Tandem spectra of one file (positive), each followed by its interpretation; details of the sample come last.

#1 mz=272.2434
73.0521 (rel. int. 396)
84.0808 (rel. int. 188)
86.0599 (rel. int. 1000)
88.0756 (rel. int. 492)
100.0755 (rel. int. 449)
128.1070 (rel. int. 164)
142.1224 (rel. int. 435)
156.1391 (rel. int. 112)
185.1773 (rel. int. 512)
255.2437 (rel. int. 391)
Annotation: Formula: undetermined. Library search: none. Retention 14.3 min.

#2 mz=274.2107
73.0518 (rel. int. 401)
84.0801 (rel. int. 173) "C5H10N+ loss of C8H18N2O3"
86.0599 (rel. int. 1000) "C4H8NO+ loss of C9H20N2O2"
88.0756 (rel. int. 389) "C4H10NO+ loss of C9H18N2O2"
100.0755 (rel. int. 353) "C5H10NO+ loss of C8H18N2O2"
128.1067 (rel. int. 166) "C7H14NO+ loss of C6H14N2O2"
142.1221 (rel. int. 521) "C8H16NO+ from *NC(=O)CCCCCCC"
157.1458 (rel. int. 208)
185.1770 (rel. int. 633)
255.2436 (rel. int. 422)
Annotation: Likely Fragin, CCCCCCCC(=O)NCC(C(C)C)[N+]([O-])=NO (C13H27N3O3, [M+H]+). Estimated probability 0.72. Retention 14.1 min.
Ranked candidates for C13H27N3O3 [M+H]+: 72% Fragin, CCCCCCCC(=O)NCC(C(C)C)[N+]([O-])=NO; 28% something else

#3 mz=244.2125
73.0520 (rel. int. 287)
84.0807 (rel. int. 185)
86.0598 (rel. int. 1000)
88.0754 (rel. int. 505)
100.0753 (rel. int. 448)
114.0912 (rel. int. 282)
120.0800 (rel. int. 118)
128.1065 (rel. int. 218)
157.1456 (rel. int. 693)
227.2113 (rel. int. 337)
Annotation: Formula: undetermined. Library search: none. Retention 14.1 min.

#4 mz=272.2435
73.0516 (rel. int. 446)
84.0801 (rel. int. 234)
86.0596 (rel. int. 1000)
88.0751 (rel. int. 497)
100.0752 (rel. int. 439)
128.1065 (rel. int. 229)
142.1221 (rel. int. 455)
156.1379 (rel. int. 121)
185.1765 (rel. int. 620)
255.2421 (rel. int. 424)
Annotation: Formula: undetermined. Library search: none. Retention 14.2 min.

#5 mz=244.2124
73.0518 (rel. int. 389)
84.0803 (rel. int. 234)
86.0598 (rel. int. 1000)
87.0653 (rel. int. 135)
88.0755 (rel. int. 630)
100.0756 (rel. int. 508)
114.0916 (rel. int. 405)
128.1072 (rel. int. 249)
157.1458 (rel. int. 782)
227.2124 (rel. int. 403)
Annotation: Formula: undetermined. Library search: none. Retention 14.1 min.

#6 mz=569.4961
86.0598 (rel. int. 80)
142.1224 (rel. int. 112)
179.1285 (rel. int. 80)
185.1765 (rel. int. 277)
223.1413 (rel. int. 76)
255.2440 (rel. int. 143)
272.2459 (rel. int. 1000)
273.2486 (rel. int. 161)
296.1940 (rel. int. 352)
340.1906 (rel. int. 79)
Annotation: Low-mass fragments fit 142.1224 C8H16NO+, 86.0598 C4H8NO+. Formula: undetermined. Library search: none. Retention 14.2 min.

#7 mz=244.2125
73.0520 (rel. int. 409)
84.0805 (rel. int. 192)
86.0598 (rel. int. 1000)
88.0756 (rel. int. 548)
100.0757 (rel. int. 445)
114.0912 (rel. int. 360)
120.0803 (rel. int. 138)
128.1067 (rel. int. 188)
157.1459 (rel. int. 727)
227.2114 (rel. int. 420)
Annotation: Formula: undetermined. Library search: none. Retention 14.2 min.

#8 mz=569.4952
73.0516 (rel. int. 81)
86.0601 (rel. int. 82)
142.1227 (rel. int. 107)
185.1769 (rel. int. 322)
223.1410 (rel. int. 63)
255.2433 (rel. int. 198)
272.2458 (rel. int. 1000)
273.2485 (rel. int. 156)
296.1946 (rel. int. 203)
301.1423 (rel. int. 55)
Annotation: Low-mass fragments fit 142.1227 C8H16NO+, 86.0601 C4H8NO+. Tentative formulas, best first: C32H65N4O4+ (score 0.08, explains 74%). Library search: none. Retention 14.1 min.

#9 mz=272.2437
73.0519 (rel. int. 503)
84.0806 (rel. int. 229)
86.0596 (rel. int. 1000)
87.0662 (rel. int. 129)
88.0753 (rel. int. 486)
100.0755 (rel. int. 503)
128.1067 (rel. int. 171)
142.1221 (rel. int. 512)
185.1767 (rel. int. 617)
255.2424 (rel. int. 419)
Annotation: Formula: undetermined. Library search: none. Retention 14.3 min.

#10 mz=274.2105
73.0521 (rel. int. 433)
84.0807 (rel. int. 178) "C5H10N+ loss of C8H18N2O3"
86.0600 (rel. int. 1000) "C4H8NO+ loss of C9H20N2O2"
88.0753 (rel. int. 359) "C4H10NO+ loss of C9H18N2O2"
100.0756 (rel. int. 449) "C5H10NO+ loss of C8H18N2O2"
128.1066 (rel. int. 158) "C7H14NO+ loss of C6H14N2O2"
142.1221 (rel. int. 437) "C8H16NO+ from *NC(=O)CCCCCCC"
157.1460 (rel. int. 168)
185.1768 (rel. int. 554)
255.2436 (rel. int. 403)
Annotation: Likely Fragin, CCCCCCCC(=O)NCC(C(C)C)[N+]([O-])=NO (C13H27N3O3, [M+H]+). Estimated probability 0.72. Retention 14.2 min.
Ranked candidates for C13H27N3O3 [M+H]+: 72% Fragin, CCCCCCCC(=O)NCC(C(C)C)[N+]([O-])=NO; 28% something else

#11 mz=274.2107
73.0519 (rel. int. 487)
84.0807 (rel. int. 222) "C5H10N+ loss of C8H18N2O3"
86.0598 (rel. int. 1000) "C4H8NO+ loss of C9H20N2O2"
88.0753 (rel. int. 472) "C4H10NO+ loss of C9H18N2O2"
100.0754 (rel. int. 417) "C5H10NO+ loss of C8H18N2O2"
128.1069 (rel. int. 167) "C7H14NO+ loss of C6H14N2O2"
142.1222 (rel. int. 567) "C8H16NO+ from *NC(=O)CCCCCCC"
157.1452 (rel. int. 185)
185.1767 (rel. int. 662)
255.2426 (rel. int. 449)
Annotation: Likely Fragin, CCCCCCCC(=O)NCC(C(C)C)[N+]([O-])=NO (C13H27N3O3, [M+H]+). Estimated probability 0.72. Retention 14.1 min.
Ranked candidates for C13H27N3O3 [M+H]+: 72% Fragin, CCCCCCCC(=O)NCC(C(C)C)[N+]([O-])=NO; 28% something else

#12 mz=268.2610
83.0851 (rel. int. 140) "C6H11+ loss of C11H23NO"
95.0852 (rel. int. 110) "C7H11+ loss of C10H23NO"
97.1004 (rel. int. 145) "C7H13+ loss of C10H21NO"
100.0753 (rel. int. 84) "C5H10NO+ loss of C12H24"
109.1006 (rel. int. 86) "C8H13+ loss of C9H21NO"
111.1161 (rel. int. 79) "C8H15+ loss of C9H19NO"
135.1164 (rel. int. 83) "C10H15+ loss of C7H19NO"
233.2250 (rel. int. 272) "C17H29+ loss of H2O + NH3"
251.2363 (rel. int. 259) "C17H31O+ loss of NH3"
268.2628 (rel. int. 1000) "precursor"
Annotation: A weak lead: FA 17:1 amide, C17H33NO, [M+H]+. Estimated probability 0.53. Retention 14.1 min.

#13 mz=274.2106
73.0518 (rel. int. 431)
84.0810 (rel. int. 219) "C5H10N+ loss of C8H18N2O3"
86.0599 (rel. int. 1000) "C4H8NO+ loss of C9H20N2O2"
88.0756 (rel. int. 395) "C4H10NO+ loss of C9H18N2O2"
100.0755 (rel. int. 454) "C5H10NO+ loss of C8H18N2O2"
128.1068 (rel. int. 220) "C7H14NO+ loss of C6H14N2O2"
142.1220 (rel. int. 529) "C8H16NO+ from *NC(=O)CCCCCCC"
157.1451 (rel. int. 155)
185.1772 (rel. int. 592)
255.2436 (rel. int. 474)
Annotation: Likely Fragin, CCCCCCCC(=O)NCC(C(C)C)[N+]([O-])=NO (C13H27N3O3, [M+H]+). Estimated probability 0.72. Retention 14.2 min.
Ranked candidates for C13H27N3O3 [M+H]+: 72% Fragin, CCCCCCCC(=O)NCC(C(C)C)[N+]([O-])=NO; 28% something else

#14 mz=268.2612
69.0692 (rel. int. 88) "C5H9+ loss of C12H25NO"
81.0694 (rel. int. 94) "C6H9+ loss of C11H25NO"
83.0851 (rel. int. 196) "C6H11+ loss of C11H23NO"
95.0854 (rel. int. 116) "C7H11+ loss of C10H23NO"
97.1008 (rel. int. 163) "C7H13+ loss of C10H21NO"
100.0758 (rel. int. 88) "C5H10NO+ loss of C12H24"
114.0910 (rel. int. 87) "C6H12NO+ loss of C11H22"
233.2256 (rel. int. 203) "C17H29+ loss of H2O + NH3"
251.2362 (rel. int. 281) "C17H31O+ loss of NH3"
268.2628 (rel. int. 1000) "precursor"
Annotation: A weak lead: FA 17:1 amide, C17H33NO, [M+H]+. Estimated probability 0.58. Retention 14.1 min.

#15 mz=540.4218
102.0912 (rel. int. 141) "C5H12NO+"
123.1166 (rel. int. 176) "C9H15+"
157.1458 (rel. int. 347)
227.2113 (rel. int. 135)
244.2140 (rel. int. 1000)
245.2173 (rel. int. 97)
283.2633 (rel. int. 259) "C18H35O2+"
340.3200 (rel. int. 209) "C21H42NO2+"
368.3889 (rel. int. 103) "C24H50NO+ loss of C7H8O5"
540.4245 (rel. int. 417) "precursor"
Annotation: Likely formula C31H57NO6 ([M+H]+, ion C31H58NO6+). A better scan would help confirm this. Estimated probability 0.80. Retention 14.1 min.
Ranked candidates for C31H57NO6 [M+H]+: 18% CCCCCCCCCCCCCCCC(=O)OCCN1C(C)(C)CC(OC(=O)CCC(=O)O)CC1(C)C (in silico); 82% something else

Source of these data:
Species: Burkholderia
MS platform: impact
Genotype: wild type
Time: 48 h
Strain: Burkholderia cenocepacia K56-2
Extract: ethyl acetate
Medium: LB
Dataset: Burkholderia trimethoprim LB
Keywords: Burkholderia, Trimethoprim
Repository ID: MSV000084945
